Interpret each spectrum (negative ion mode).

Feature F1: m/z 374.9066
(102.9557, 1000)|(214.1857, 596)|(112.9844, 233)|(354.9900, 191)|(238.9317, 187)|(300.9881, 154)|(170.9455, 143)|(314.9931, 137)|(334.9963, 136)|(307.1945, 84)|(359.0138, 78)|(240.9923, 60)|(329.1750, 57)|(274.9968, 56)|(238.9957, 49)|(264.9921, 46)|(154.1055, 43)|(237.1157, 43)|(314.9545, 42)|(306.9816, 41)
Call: Probably not a sample metabolite as such: salt cluster ion, C5H5O10ClNa5-. This scan alone may not settle the call. Confidence 0.95. The spectrum may be mixed. Retention time: 7.2 min. Energy setting: 40.

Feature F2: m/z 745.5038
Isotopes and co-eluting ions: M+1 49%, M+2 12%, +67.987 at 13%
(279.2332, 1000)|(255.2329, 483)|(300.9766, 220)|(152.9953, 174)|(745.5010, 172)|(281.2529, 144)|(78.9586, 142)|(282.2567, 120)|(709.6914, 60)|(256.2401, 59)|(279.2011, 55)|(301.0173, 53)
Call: The ion is C40H74O10P-. This scan alone may not settle the call. Retention time: 7.2 min. Energy setting: 40.

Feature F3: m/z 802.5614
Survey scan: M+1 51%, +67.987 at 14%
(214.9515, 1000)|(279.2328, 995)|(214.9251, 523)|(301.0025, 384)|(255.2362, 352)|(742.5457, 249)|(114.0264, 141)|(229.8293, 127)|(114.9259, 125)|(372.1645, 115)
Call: Best ion formula, uncertain: C43H81NO10P-. Retention time: 7.2 min. Energy setting: 40.

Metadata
Source: Triticum aestivum
Mass spectrometer: Thermo Q Exactive HF-X Orbitrap
This injection: strain: Zhengmai 7698; method: negative polarity, C18; material: grain; extract: 80% methanol; chromatography: Reversed phase; Thermo Hypersil GOLD C18 (100 x 2.1mm, 1.9um); sample source: wheat grains
Dataset: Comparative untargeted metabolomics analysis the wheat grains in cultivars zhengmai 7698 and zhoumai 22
